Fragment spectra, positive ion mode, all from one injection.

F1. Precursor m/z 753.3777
{472.240, 6},{355.161, 13},{244.129, 6} C10H18N3O4+,{230.113, 2},{229.155, 7} C11H21N2O3+,{227.122, 4},{226.118, 40} C10H16N3O3+,{212.103, 7} C9H14N3O3+,{198.124, 6} C9H16N3O2+,{169.133, 4} C9H17N2O+,{147.077, 3},{118.086, 3},{115.087, 31} C5H11N2O+,{86.096, 19} C5H12N+,{84.044, 5} C4H6NO+,{72.081, 5} C4H10N+,{71.069, 3},{70.065, 100} C4H8N+
Likely formula C33H52N8O12 ([M+H]+, ion C33H53N8O12+). Retention time: 167 s.
Candidates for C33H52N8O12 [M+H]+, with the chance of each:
- 0.06 CC(C)CC(NC(=O)CNC(=O)C1CCC(=O)N1)C(=O)N1CCCC1C(=O)NC(CCC(N)=O)C(=O)NC(CCC(=O)O)C(=O)NC(C(=O)O)C(C)C (in silico)
- 0.04 CCC(C)C(NC(=O)CNC(=O)C1CCC(=O)N1)C(=O)N1CCCC1C(=O)NC(CCC(N)=O)C(=O)NC(CCC(=O)O)C(=O)NC(C(=O)O)C(C)C (in silico)
- 0.90 not listed

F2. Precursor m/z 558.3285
{361.195, 19},{360.192, 86} C19H26N3O4+ (loss of C10H18N2O2),{264.142, 10},{263.139, 69} C14H19N2O3+,{199.144, 6} C10H19N2O2+,{195.113, 6} C10H15N2O2+,{171.149, 9} C9H19N2O+,{167.118, 3},{166.086, 3},{126.055, 10} C6H8NO2+,{120.081, 2},{98.060, 9} C5H8NO+,{86.096, 2},{72.081, 12} C4H10N+,{71.069, 4},{70.065, 100} C4H8N+
[M+H]+ of C29H43N5O6; probably CC(C)C(N)C(=O)NC(C(=O)N1CCCC1C(=O)N1CCCC1C(=O)NC(Cc1ccccc1)C(=O)O)C(C)C or a near isomer. Likely class: Polypeptides. Retention time: 173 s.
Candidates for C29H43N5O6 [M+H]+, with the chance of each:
- 0.79 CC(C)C(N)C(=O)NC(C(=O)N1CCCC1C(=O)N1CCCC1C(=O)NC(Cc1ccccc1)C(=O)O)C(C)C
- 0.21 not listed

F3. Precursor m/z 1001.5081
{365.219, 5},{337.223, 18},{261.124, 8} C14H17N2O3+,{252.134, 9} C12H18N3O3+,{245.129, 5} C14H17N2O2+,{240.171, 6} C12H22N3O2+,{233.128, 13} C13H17N2O2+,{230.114, 30} C9H16N3O4+,{229.155, 10} C11H21N2O3+,{217.133, 9} C13H17N2O+,{213.087, 5} C9H13N2O4+,{183.149, 33} C10H19N2O+,{155.082, 39} C7H11N2O2+,{136.076, 24} C8H10NO+,{127.087, 10} C6H11N2O+,{120.081, 23} C8H10N+,{86.096, 7} C5H12N+,{70.065, 100} C4H8N+
[M+H]+ of C50H68N10O12; a weak lead is CCC(C)C(NC(=O)C1CCCN1C(=O)CNC(=O)C1CCCN1C(=O)C(Cc1ccccc1)NC(=O)C1CCCN1C(=O)C(N)Cc1ccc(O)cc1)C(=O)N1CCCC1C(=O)NC(CC(N)=O)C(=O)O or something close to it. Retention time: 181 s.
Candidates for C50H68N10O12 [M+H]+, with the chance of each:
- 0.41 CCC(C)C(NC(=O)C1CCCN1C(=O)CNC(=O)C1CCCN1C(=O)C(Cc1ccccc1)NC(=O)C1CCCN1C(=O)C(N)Cc1ccc(O)cc1)C(=O)N1CCCC1C(=O)NC(CC(N)=O)C(=O)O
- 0.59 not listed

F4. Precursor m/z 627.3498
{384.232, 7},{383.229, 32} C18H31N4O5+,{337.223, 3},{286.176, 15} C13H24N3O4+,{270.144, 3},{252.134, 2},{245.128, 8} C14H17N2O2+,{230.158, 9},{229.155, 76} C11H21N2O3+,{218.137, 3},{217.133, 18} C13H17N2O+,{183.149, 5} C10H19N2O+,{155.081, 32} C7H11N2O2+,{127.087, 19} C6H11N2O+,{120.081, 6} C8H10N+,{86.096, 5} C5H12N+,{71.069, 4},{70.065, 100} C4H8N+
[M+H]+ of C32H46N6O7; probably Isoleucine, L-prolyl-phenylalanyl-prolylglycyl-prolyl-, CCC(C)C(NC(=O)C1CCCN1C(=O)CNC(=O)C1CCCN1C(=O)C(Cc1ccccc1)NC(=O)C1CCCN1)C(=O)O or a near isomer. Likely class: Polypeptides. Retention time: 176 s.
Candidates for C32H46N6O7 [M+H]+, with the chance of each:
- 0.74 Isoleucine, L-prolyl-phenylalanyl-prolylglycyl-prolyl-, CCC(C)C(NC(=O)C1CCCN1C(=O)CNC(=O)C1CCCN1C(=O)C(Cc1ccccc1)NC(=O)C1CCCN1)C(=O)O
- 0.26 not listed

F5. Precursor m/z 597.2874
{369.140, 6} C15H21N4O7+,{244.129, 5} C10H18N3O4+,{241.082, 8} C10H13N2O5+,{230.159, 11},{229.155, 99} C11H21N2O3+,{195.077, 4},{183.150, 12} C10H19N2O+,{132.102, 6} C6H14NO2+,{129.102, 10} C6H13N2O+,{110.071, 6} C5H8N3+,{101.071, 24} C4H9N2O+,{91.889, 4},{86.097, 16} C5H12N+,{84.081, 8} C5H10N+,{84.045, 24} C4H6NO+,{72.081, 7} C4H10N+,{71.069, 4},{70.065, 100} C4H8N+
Likely formula C26H40N6O10 ([M+H]+, ion C26H41N6O10+). Retention time: 145 s.

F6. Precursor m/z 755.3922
{440.250, 9},{301.151, 3},{230.158, 7},{229.155, 69} C11H21N2O3+,{227.122, 5},{226.118, 10} C10H16N3O3+,{213.107, 4},{212.103, 50} C9H14N3O3+,{203.067, 2},{195.077, 6} C9H11N2O3+,{184.108, 10} C8H14N3O2+,{183.149, 3},{167.082, 13} C8H11N2O2+,{115.087, 12} C5H11N2O+,{86.096, 39} C5H12N+,{72.081, 3},{71.069, 6},{70.065, 100} C4H8N+
Likely formula C33H54N8O12 ([M+H]+, ion C33H55N8O12+). Retention time: 165 s.

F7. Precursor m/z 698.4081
{383.228, 7},{318.166, 11} C13H24N3O6+,{313.195, 5},{312.192, 32} C15H26N3O4+,{294.181, 13} C15H24N3O3+,{268.165, 10} C13H22N3O3+,{218.122, 6},{217.118, 44} C9H17N2O4+,{215.139, 11} C10H19N2O3+,{211.144, 37} C11H19N2O2+,{199.108, 8} C9H15N2O3+,{184.153, 6},{183.149, 59} C10H19N2O+,{171.113, 10} C8H15N2O2+,{143.118, 8} C7H15N2O+,{86.096, 11} C5H12N+,{72.081, 7} C4H10N+,{70.065, 100} C4H8N+
Likely formula C32H55N7O10 ([M+H]+, ion C32H56N7O10+). Retention time: 144 s.

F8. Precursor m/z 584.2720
{584.271, 7} C24H43N5NaO8S+ precursor,{243.134, 5} C11H19N2O4+,{229.155, 8} C11H21N2O3+,{215.139, 10} C10H19N2O3+,{211.108, 8} C10H15N2O3+,{143.118, 6} C7H15N2O+,{136.076, 7} C8H10NO+,{129.102, 22} C6H13N2O+,{120.081, 11} C8H10N+,{116.071, 12} C5H10NO2+,{110.071, 9} C5H8N3+,{102.055, 10} C4H8NO2+,{101.071, 6} C4H9N2O+,{86.096, 86} C5H12N+,{84.081, 15} C5H10N+,{84.044, 11} C4H6NO+,{72.081, 23} C4H10N+,{70.065, 100} C4H8N+
Likely formula C24H43N5O8S ([M+Na]+, ion C24H43N5NaO8S+). This ion alone may not settle the call. Retention time: 160 s.

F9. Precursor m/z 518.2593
{518.260, 70} C23H37N5NaO7+ precursor,{420.191, 13},{419.190, 67} C18H28N4NaO6+ (loss of C5H9NO),{373.184, 25} C17H26N4NaO4+ (loss of C6H11NO3),{307.110, 15},{306.106, 100} C12H17N3NaO5+,{155.082, 9} C7H11N2O2+,{153.102, 7} C8H13N2O+,{129.102, 14} C6H13N2O+,{120.081, 10} C8H10N+,{116.071, 30} C5H10NO2+,{110.071, 10} C5H8N3+,{102.055, 7} C4H8NO2+,{86.096, 39} C5H12N+,{84.081, 13} C5H10N+,{84.044, 7} C4H6NO+,{72.081, 25} C4H10N+,{70.065, 93} C4H8N+
Likely formula C23H37N5O7 ([M+Na]+, ion C23H37N5NaO7+). Retention time: 165 s.

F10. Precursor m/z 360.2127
{263.139, 8} C14H19N2O3+ (loss of C2H11NO3),{247.129, 9} C10H19N2O5+ (loss of C6H11NO),{245.128, 9} C14H17N2O2+ (loss of C2H13NO4),{229.155, 4},{229.118, 15} C10H17N2O4+ (loss of C6H13NO2),{217.133, 23} C13H17N2O+ (loss of C3H13NO5),{201.124, 14} C9H17N2O3+ (loss of C7H13NO3),{197.129, 13} C10H17N2O2+ (loss of C6H13NO4),{183.113, 9} C9H15N2O2+ (loss of C7H15NO4),{169.134, 32} C9H17N2O+ (loss of C7H13NO5),{132.102, 9} C6H14NO2+,{120.081, 10} C8H10N+,{116.071, 12} C5H10NO2+,{87.100, 6},{86.096, 93} C5H12N+,{72.081, 9} C4H10N+,{70.065, 100} C4H8N+,{69.070, 5} C5H9+
[M+H]+ of C16H29N3O6; a weak lead is Leu-Asp-Ile, CCC(C)C(NC(=O)C(CC(=O)O)NC(=O)C(N)CC(C)C)C(=O)O or something close to it. Retention time: 152 s.
Candidates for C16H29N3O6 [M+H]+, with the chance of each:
- 0.13 Ile-Asp-Ile, CCC(C)C(N)C(=O)NC(CC(=O)O)C(=O)NC(C(=O)O)C(C)CC
- 0.08 Leu-Asp-Ile, CCC(C)C(NC(=O)C(CC(=O)O)NC(=O)C(N)CC(C)C)C(=O)O
- 0.06 Ile-Asp-Leu, CCC(C)C(N)C(=O)NC(CC(=O)O)C(=O)NC(CC(C)C)C(=O)O
- 0.06 Leu-Asp-Leu, CC(C)CC(N)C(=O)NC(CC(=O)O)C(=O)NC(CC(C)C)C(=O)O
- 0.67 not listed

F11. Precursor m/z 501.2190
{354.166, 7} C16H24N3O6+ (loss of C5H9NO4),{259.092, 50} C10H15N2O6+,{241.082, 37} C10H13N2O5+,{225.123, 25} C11H17N2O3+,{198.132, 7},{197.129, 67} C10H17N2O2+,{148.061, 64} C5H10NO4+,{130.050, 43} C5H8NO3+,{129.102, 13} C6H13N2O+,{129.066, 7} C5H9N2O2+,{118.086, 14} C5H12NO2+,{116.071, 7} C5H10NO2+,{102.055, 100} C4H8NO2+,{86.097, 57} C5H12N+,{84.081, 11} C5H10N+,{84.044, 77} C4H6NO+,{72.081, 10} C4H10N+,{70.065, 33} C4H8N+
Likely formula C21H32N4O10 ([M+H]+, ion C21H33N4O10+). Retention time: 140 s.
Candidates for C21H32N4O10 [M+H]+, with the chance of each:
- 0.13 CC(C)CC(NC(=O)C1CCC(=O)N1)C(=O)NC(CCC(=O)O)C(=O)NC(CCC(=O)O)C(=O)O (in silico)
- 0.05 CCC(C)C(NC(=O)C1CCC(=O)N1)C(=O)NC(CCC(=O)O)C(=O)NC(CCC(=O)O)C(=O)O (in silico)
- 0.82 not listed

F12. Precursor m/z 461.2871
{252.154, 7},{251.150, 63} C12H19N4O2+,{229.155, 24} C11H21N2O3+,{224.159, 5},{223.155, 52} C11H19N4O+,{211.144, 3},{206.129, 6} C11H16N3O+,{183.150, 8} C10H19N2O+,{178.134, 17} C10H16N3+,{138.066, 6} C6H8N3O+,{129.102, 4},{120.081, 4},{116.071, 3},{111.075, 6},{110.071, 100} C5H8N3+,{86.096, 22} C5H12N+,{72.081, 7} C4H10N+,{70.065, 42} C4H8N+
Tentative composition C23H37N6O4+. This ion alone may not settle the call. Retention time: 159 s.

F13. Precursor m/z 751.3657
{489.234, 3},{326.171, 5} C15H24N3O5+,{263.139, 17} C14H19N2O3+,{261.123, 9} C14H17N2O3+,{233.128, 13} C13H17N2O2+,{229.155, 3},{215.139, 6} C10H19N2O3+,{209.092, 4} C10H13N2O3+,{197.129, 11} C10H17N2O2+,{181.097, 4} C9H13N2O2+,{169.134, 21} C9H17N2O+,{166.086, 10} C9H12NO2+,{136.076, 21} C8H10NO+,{120.081, 10} C8H10N+,{86.096, 5} C5H12N+,{72.081, 20} C4H10N+,{71.069, 5},{70.065, 100} C4H8N+
[M+H]+ of C38H50N6O10; a weak lead is CC(C)C(NC(=O)C1CCCN1C(=O)C(N)Cc1ccc(O)cc1)C(=O)NC(CCC(=O)O)C(=O)N1CCCC1C(=O)NC(Cc1ccccc1)C(=O)O or something close to it. Likely class: Carboxylic acids and derivatives. Retention time: 178 s.
Candidates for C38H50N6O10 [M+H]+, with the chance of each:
- 0.62 CC(C)C(NC(=O)C1CCCN1C(=O)C(N)Cc1ccc(O)cc1)C(=O)NC(CCC(=O)O)C(=O)N1CCCC1C(=O)NC(Cc1ccccc1)C(=O)O
- 0.38 not listed

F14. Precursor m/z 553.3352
{327.211, 17},{326.207, 100} C16H28N3O4+,{325.187, 3},{230.158, 7},{229.155, 62} C11H21N2O3+,{228.134, 4} C10H18N3O3+,{200.140, 20} C9H18N3O2+,{195.113, 3},{186.124, 3},{183.113, 4},{155.118, 4} C8H15N2O+,{141.103, 3},{126.055, 6} C6H8NO2+,{98.060, 5} C5H8NO+,{86.096, 15} C5H12N+,{72.081, 5} C4H10N+,{71.069, 3},{70.065, 58} C4H8N+
[M+H]+ of C26H44N6O7; a weak lead is CCC(C)C(NC(=O)C(N)CC(N)=O)C(=O)N1CCCC1C(=O)N1CCCC1C(=O)NC(CC(C)C)C(=O)O or something close to it. Likely class: Polypeptides. Retention time: 169 s.
Candidates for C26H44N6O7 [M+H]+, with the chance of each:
- 0.30 CCC(C)C(NC(=O)C(N)CC(N)=O)C(=O)N1CCCC1C(=O)N1CCCC1C(=O)NC(CC(C)C)C(=O)O
- 0.10 CCC(C)C(NC(=O)C1CCCN1C(=O)C1CCCN1C(=O)C(NC(=O)C(N)CC(N)=O)C(C)CC)C(=O)O (in silico)
- 0.60 not listed

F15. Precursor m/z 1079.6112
{391.233, 7},{308.197, 21} C16H26N3O3+,{294.181, 8} C15H24N3O3+,{230.113, 11} C9H16N3O4+,{228.134, 16} C10H18N3O3+,{215.139, 33} C10H19N2O3+,{211.144, 15} C11H19N2O2+,{200.140, 54} C9H18N3O2+,{195.113, 16} C10H15N2O2+,{183.149, 26} C10H19N2O+,{183.113, 8} C9H15N2O2+,{167.118, 13} C9H15N2O+,{155.118, 7} C8H15N2O+,{126.091, 15} C7H12NO+,{126.055, 24} C6H8NO2+,{98.060, 23} C5H8NO+,{86.096, 82} C5H12N+,{70.065, 100} C4H8N+
[M+H]+ of C49H82N12O15; a weak lead is CCC(C)C(NC(=O)C(N)CC(N)=O)C(=O)N1CCCC1C(=O)N1CCCC1C(=O)NC(CC(C)C)C(=O)NC(C(=O)NC(CCC(N)=O)C(=O)NC(C(=O)N1CCCC1C(=O)NC(C(=O)O)C(C)C)C(C)O)C(C)O or something close to it. Retention time: 171 s.
Candidates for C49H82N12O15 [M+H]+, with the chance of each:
- 0.25 CCC(C)C(NC(=O)C(N)CC(N)=O)C(=O)N1CCCC1C(=O)N1CCCC1C(=O)NC(CC(C)C)C(=O)NC(C(=O)NC(CCC(N)=O)C(=O)NC(C(=O)N1CCCC1C(=O)NC(C(=O)O)C(C)C)C(C)O)C(C)O
- 0.75 not listed

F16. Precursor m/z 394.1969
{281.113, 11} C13H17N2O5+ (loss of C6H11NO),{235.108, 3},{229.118, 18} C10H17N2O4+ (loss of C9H11NO2),{201.124, 13} C9H17N2O3+ (loss of C10H11NO3),{183.113, 11} C9H15N2O2+,{166.086, 16} C9H12NO2+,{157.133, 4},{147.076, 3},{129.102, 4} C6H13N2O+,{120.081, 19} C8H10N+,{120.066, 4},{116.071, 5} C5H10NO2+,{87.100, 5},{86.096, 100} C5H12N+,{84.081, 4} C5H10N+,{72.081, 8} C4H10N+,{70.065, 50} C4H8N+,{69.070, 3}
Likely formula C19H27N3O6 ([M+H]+, ion C19H28N3O6+). Retention time: 160 s.
Candidates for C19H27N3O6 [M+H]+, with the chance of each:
- 0.30 Ile-Asp-Phe, CCC(C)C(N)C(=O)NC(CC(=O)O)C(=O)NC(Cc1ccccc1)C(=O)O
- 0.12 Leu-Asp-Phe, CC(C)CC(N)C(=O)NC(CC(=O)O)C(=O)NC(Cc1ccccc1)C(=O)O
- 0.58 not listed

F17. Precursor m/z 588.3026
{327.174, 3},{326.171, 17} C15H24N3O5+,{264.142, 5},{263.139, 35} C14H19N2O3+,{209.092, 8} C10H13N2O3+,{198.132, 3},{197.129, 31} C10H17N2O2+,{181.097, 9} C9H13N2O2+,{170.137, 5},{169.134, 59} C9H17N2O+,{166.086, 22} C9H12NO2+,{120.081, 13} C8H10N+,{116.071, 2},{72.081, 4},{71.069, 4},{70.065, 100} C4H8N+
[M+H]+ of C29H41N5O8; a weak lead is CC(C)C(NC(=O)C1CCCN1)C(=O)NC(CCC(=O)O)C(=O)N1CCCC1C(=O)NC(Cc1ccccc1)C(=O)O or something close to it. Retention time: 165 s.
Candidates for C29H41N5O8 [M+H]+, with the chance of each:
- 0.39 CC(C)C(NC(=O)C1CCCN1)C(=O)NC(CCC(=O)O)C(=O)N1CCCC1C(=O)NC(Cc1ccccc1)C(=O)O
- 0.06 CC(C)C(N)C(=O)N1CCCC1C(=O)NC(CCC(=O)O)C(=O)N1CCCC1C(=O)NC(Cc1ccccc1)C(=O)O (in silico)
- 0.55 not listed

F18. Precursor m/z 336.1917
{223.108, 12} C11H15N2O3+ (loss of C6H11NO),{177.102, 5} C10H13N2O+ (loss of C7H13NO3),{171.113, 10} C8H15N2O2+ (loss of C9H11NO2),{166.086, 20} C9H12NO2+ (loss of C8H14N2O2),{143.118, 4} C7H15N2O+ (loss of C10H11NO3),{129.103, 5} C6H13N2O+,{120.081, 22} C8H10N+,{116.071, 3},{110.071, 3},{87.100, 5},{86.096, 100} C5H12N+,{84.081, 4} C5H10N+,{72.081, 7} C4H10N+,{70.065, 13} C4H8N+,{69.070, 5} C5H9+
[M+H]+ of C17H25N3O4; a weak lead is Ile-Gly-Phe, CCC(C)C(N)C(=O)NCC(=O)NC(Cc1ccccc1)C(=O)O or something close to it. Likely class: Polypeptides. Retention time: 160 s.
Candidates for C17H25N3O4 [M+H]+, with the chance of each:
- 0.61 Ile-Gly-Phe, CCC(C)C(N)C(=O)NCC(=O)NC(Cc1ccccc1)C(=O)O
- 0.15 Leu-Gly-Phe, CC(C)CC(N)C(=O)NCC(=O)NC(Cc1ccccc1)C(=O)O
- 0.24 not listed

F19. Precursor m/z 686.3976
{229.155, 23} C11H21N2O3+,{217.133, 6} C13H17N2O+,{197.104, 16} C8H13N4O2+,{170.112, 3},{169.108, 38} C7H13N4O+,{157.108, 11} C6H13N4O+,{155.082, 16} C7H11N2O2+,{154.097, 6} C7H12N3O+,{140.082, 5} C6H10N3O+,{127.087, 11} C6H11N2O+,{120.081, 6} C8H10N+,{116.071, 3},{115.087, 5} C5H11N2O+,{112.087, 30} C5H10N3+,{86.096, 7} C5H12N+,{71.069, 3},{70.065, 100} C4H8N+,{60.056, 3}
[M+H]+ of C33H51N9O7; a weak lead is CCC(C)C(NC(=O)C1CCCN1C(=O)C(Cc1ccccc1)NC(=O)C1CCCN1C(=O)CNC(=O)C(N)CCCNC(=N)N)C(=O)O or something close to it. Likely class: Polypeptides. Retention time: 168 s.
Candidates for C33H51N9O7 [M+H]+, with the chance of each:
- 0.60 CCC(C)C(NC(=O)C1CCCN1C(=O)C(Cc1ccccc1)NC(=O)C1CCCN1C(=O)CNC(=O)C(N)CCCNC(=N)N)C(=O)O
- 0.40 not listed

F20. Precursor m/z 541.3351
{379.197, 7} C18H27N4O5+ (loss of C7H18N2O2),{352.206, 8},{351.203, 34} C17H27N4O4+ (loss of C8H18N2O3),{267.117, 3},{266.113, 16} C12H16N3O4+,{211.145, 3},{184.153, 3},{183.149, 30} C10H19N2O+,{183.077, 4},{129.102, 3},{120.081, 3},{116.071, 6} C5H10NO2+,{86.096, 16} C5H12N+,{84.081, 4} C5H10N+,{84.044, 3},{72.081, 6} C4H10N+,{71.069, 3},{70.065, 100} C4H8N+
Tentative composition C25H45N6O7+. This ion alone may not settle the call. Retention time: 164 s.

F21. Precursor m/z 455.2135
{338.134, 19} C15H20N3O6+ (loss of C5H11NO2),{247.129, 6} C10H19N2O5+,{230.122, 12},{229.118, 100} C10H17N2O4+,{211.108, 8} C10H15N2O3+,{209.092, 41} C10H13N2O3+,{191.082, 5} C10H11N2O2+,{184.117, 8},{183.113, 82} C9H15N2O2+,{182.101, 6},{181.097, 54} C9H13N2O2+,{118.086, 28} C5H12NO2+,{103.058, 4},{102.055, 89} C4H8NO2+,{86.096, 7} C5H12N+,{84.044, 45} C4H6NO+,{72.081, 33} C4H10N+,{70.065, 84} C4H8N+
Likely formula C20H30N4O8 ([M+H]+, ion C20H31N4O8+). Likely class: Polypeptides. Retention time: 142 s.
Candidates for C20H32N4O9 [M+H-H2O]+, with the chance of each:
- 0.10 CC(C)C(NC(=O)C(CCC(=O)O)NC(=O)C1CCCN1C(=O)C(N)CCC(=O)O)C(=O)O (in silico)
- 0.90 not listed

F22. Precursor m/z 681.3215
{552.280, 8} C27H39N5NaO6+ (loss of C5H7NO3),{455.225, 6},{409.221, 23},{314.171, 6} C14H24N3O5+,{308.158, 8} C13H23N3NaO4+,{244.130, 5} C10H18N3O4+,{227.103, 6},{183.150, 5} C10H19N2O+,{129.102, 14} C6H13N2O+,{127.087, 5} C6H11N2O+,{116.071, 27} C5H10NO2+,{110.071, 12} C5H8N3+,{86.096, 27} C5H12N+,{86.060, 7} C4H8NO+,{84.081, 11} C5H10N+,{84.044, 8} C4H6NO+,{72.081, 14} C4H10N+,{70.065, 100} C4H8N+
[M+Na]+ of C32H46N6O9; a weak lead is CC(NC(=O)C(N)C(C)C)C(=O)N1CCCC1C(=O)NC(Cc1ccccc1)C(=O)N1CCCC1C(=O)NC(CCC(=O)O)C(=O)O or something close to it. Likely class: Carboxylic acids and derivatives. This ion alone may not settle the call. Retention time: 162 s.

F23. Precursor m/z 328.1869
{229.155, 24} C11H21N2O3+ (loss of C4H5NO2),{213.160, 6} C11H21N2O2+ (loss of C4H5NO3),{211.108, 4} C10H15N2O3+ (loss of C5H11NO2),{197.129, 11} C10H17N2O2+ (loss of C5H9NO3),{185.165, 11} C10H21N2O+ (loss of C5H5NO4),{184.116, 5},{183.149, 9} C10H19N2O+ (loss of C5H7NO4),{183.113, 46} C9H15N2O2+ (loss of C6H11NO3),{169.134, 24} C9H17N2O+ (loss of C6H9NO4),{136.076, 38} C8H10NO+ (loss of C7H16N2O4),{129.102, 6} C6H13N2O+ (loss of C9H13NO4),{119.090, 4},{118.086, 76} C5H12NO2+,{86.096, 29} C5H12N+,{84.081, 5} C5H10N+,{84.044, 9} C4H6NO+,{72.081, 100} C4H10N+,{70.065, 67} C4H8N+
Likely formula C15H25N3O5 ([M+H]+, ion C15H26N3O5+). Retention time: 141 s.
Candidates, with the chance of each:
- 0.16 CC(C)C(NC(=O)C(NC(=O)C1CCC(=O)N1)C(C)C)C(=O)O as [M+H]+ (in silico)
- 0.10 Glu-Val-Val, CC(C)C(NC(=O)C(NC(=O)C(N)CCC(=O)O)C(C)C)C(=O)O as [M+H-H2O]+
- 0.74 not listed

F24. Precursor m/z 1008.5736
{468.245, 5},{339.203, 15},{325.186, 7} C14H29O8+,{307.177, 5} C15H23N4O3+,{243.134, 11} C11H19N2O4+,{230.113, 22} C9H16N3O4+,{227.122, 5},{226.119, 60} C10H16N3O3+,{214.155, 5} C10H20N3O2+,{198.124, 11} C9H16N3O2+,{197.129, 16} C10H17N2O2+,{169.134, 18} C9H17N2O+,{115.087, 22} C5H11N2O+,{101.071, 35} C4H9N2O+,{86.096, 14} C5H12N+,{84.044, 23} C4H6NO+,{72.081, 11} C4H10N+,{70.065, 100} C4H8N+
Tentative composition C46H78N11O14+. Retention time: 175 s.

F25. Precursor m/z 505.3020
{249.160, 8} C14H21N2O2+,{230.158, 13},{229.155, 100} C11H21N2O3+,{183.150, 4},{136.076, 15} C8H10NO+,{116.071, 3},{86.096, 14} C5H12N+,{84.081, 3},{72.081, 3},{71.069, 3},{70.065, 76} C4H8N+
[M+H]+ of C26H40N4O6; a weak lead is CCC(C)C(NC(=O)C1CCCN1C(=O)C(NC(=O)C(N)Cc1ccc(O)cc1)C(C)CC)C(=O)O or something close to it. Retention time: 172 s.

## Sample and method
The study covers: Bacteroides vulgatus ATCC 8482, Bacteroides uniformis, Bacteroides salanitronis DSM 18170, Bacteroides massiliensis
Instrument: Q Exactive
Study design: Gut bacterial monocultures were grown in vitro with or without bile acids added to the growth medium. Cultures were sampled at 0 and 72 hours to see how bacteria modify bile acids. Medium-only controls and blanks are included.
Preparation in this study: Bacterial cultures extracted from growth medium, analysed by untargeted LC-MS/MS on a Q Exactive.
This injection: treatment: no bile acids (control); strain: G010509575 | Faecalibacterium Prausnitzii ATCC 27768; time: 72 h; material: bacterial culture
Study: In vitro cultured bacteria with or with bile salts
Keywords: Bile acids, Mono-culture
